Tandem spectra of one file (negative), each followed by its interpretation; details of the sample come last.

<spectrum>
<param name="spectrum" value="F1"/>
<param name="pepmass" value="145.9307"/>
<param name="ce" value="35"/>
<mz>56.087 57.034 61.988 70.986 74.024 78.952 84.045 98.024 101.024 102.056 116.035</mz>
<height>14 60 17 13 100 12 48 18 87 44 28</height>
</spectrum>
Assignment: Likely inorganic or metal-containing ion. A better scan would help confirm this. The spectrum may be mixed. It comes off at 1.1 min.

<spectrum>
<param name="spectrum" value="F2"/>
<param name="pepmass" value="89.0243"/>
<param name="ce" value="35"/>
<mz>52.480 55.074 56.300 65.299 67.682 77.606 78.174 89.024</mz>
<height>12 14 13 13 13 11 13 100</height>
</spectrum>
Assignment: Tentative composition C3H5O3-. A better scan would help confirm this. It comes off at 1.1 min.

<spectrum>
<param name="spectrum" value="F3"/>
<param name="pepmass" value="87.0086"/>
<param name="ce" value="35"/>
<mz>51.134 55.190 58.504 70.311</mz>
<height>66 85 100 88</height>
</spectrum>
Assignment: Tentative composition C3H3O3-. This ion alone may not settle the call. Some main peaks are unassigned, so the spectrum may be mixed. It comes off at 1.1 min.

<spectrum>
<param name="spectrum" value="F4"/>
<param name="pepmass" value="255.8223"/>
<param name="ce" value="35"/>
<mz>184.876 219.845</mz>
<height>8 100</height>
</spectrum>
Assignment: Likely inorganic or metal-containing ion. It comes off at 1.1 min.

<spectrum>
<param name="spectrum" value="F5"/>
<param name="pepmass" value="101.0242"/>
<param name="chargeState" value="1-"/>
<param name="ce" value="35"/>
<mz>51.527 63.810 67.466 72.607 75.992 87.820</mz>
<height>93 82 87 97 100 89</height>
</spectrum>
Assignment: Tentative composition C4H5O3-. Possibly formed in the source. Some main peaks are unassigned, so the spectrum may be mixed. It comes off at 1.1 min.

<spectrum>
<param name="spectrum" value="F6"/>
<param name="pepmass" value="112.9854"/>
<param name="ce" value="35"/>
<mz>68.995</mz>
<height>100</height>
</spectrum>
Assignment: Likely Trifluoroacetic acid, O=C(O)C(F)(F)F (C2HF3O2, [M-H]-). Likely class: Carboxylic acids and derivatives. A better scan would help confirm this. It comes off at 1.1 min.
Peak assignments: 68.995: CF3- loss of CO2
Possible structures for C2HF3O2 [M-H]- (probability): Trifluoroacetic acid, O=C(O)C(F)(F)F (0.77); something else (0.23)

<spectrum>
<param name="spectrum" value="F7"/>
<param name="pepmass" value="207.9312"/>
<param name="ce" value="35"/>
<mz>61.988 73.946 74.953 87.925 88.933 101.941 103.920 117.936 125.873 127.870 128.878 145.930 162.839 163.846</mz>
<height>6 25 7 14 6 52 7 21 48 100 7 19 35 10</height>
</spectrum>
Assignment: Likely inorganic or metal-containing ion. It comes off at 1.1 min.

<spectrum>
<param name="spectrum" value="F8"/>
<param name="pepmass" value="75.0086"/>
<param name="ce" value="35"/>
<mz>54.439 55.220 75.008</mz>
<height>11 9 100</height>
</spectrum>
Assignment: The ion is C2H3O3-. A better scan would help confirm this. It comes off at 1.1 min.

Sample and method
Source: Vibrio cholerae
Mass spectrometer: Thermo Fusion Orbitrap
Method: rp neg
Strain: N16961 background
Material: bacterial cells
Run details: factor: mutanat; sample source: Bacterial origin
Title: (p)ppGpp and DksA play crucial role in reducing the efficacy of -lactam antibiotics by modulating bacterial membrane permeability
